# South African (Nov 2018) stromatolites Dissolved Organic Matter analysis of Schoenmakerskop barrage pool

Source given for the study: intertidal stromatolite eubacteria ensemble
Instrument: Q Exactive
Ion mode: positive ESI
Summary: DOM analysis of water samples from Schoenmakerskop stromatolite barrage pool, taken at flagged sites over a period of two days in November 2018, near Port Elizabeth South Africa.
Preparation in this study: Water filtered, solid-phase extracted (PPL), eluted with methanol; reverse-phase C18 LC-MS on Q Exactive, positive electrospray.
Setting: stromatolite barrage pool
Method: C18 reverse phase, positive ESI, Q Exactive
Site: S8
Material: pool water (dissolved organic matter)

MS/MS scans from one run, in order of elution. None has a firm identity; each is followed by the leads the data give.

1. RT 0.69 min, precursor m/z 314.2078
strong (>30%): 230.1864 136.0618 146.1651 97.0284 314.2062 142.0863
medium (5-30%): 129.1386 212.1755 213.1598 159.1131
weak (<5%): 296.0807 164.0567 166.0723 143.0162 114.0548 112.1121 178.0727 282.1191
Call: Low-mass fragments fit 159.1131 C7H15N2O2+, 146.1651 C7H20N3+, 142.0863 C7H12NO2+, 136.0618 C5H6N5+, 129.1386 C7H17N2+, 97.0284 C5H5O2+. Possible markers: 136.0618 (protonated adenine).

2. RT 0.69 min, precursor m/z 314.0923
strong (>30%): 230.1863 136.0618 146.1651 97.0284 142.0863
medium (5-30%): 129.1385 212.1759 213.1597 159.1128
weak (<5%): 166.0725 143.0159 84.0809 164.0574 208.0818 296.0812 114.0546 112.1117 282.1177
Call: Tentative composition C11H16N5O4S+. A better scan would help confirm this.

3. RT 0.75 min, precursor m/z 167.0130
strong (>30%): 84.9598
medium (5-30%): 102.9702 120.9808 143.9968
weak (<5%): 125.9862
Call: Reads as inorganic or metal-containing ion. Estimated probability 0.80.
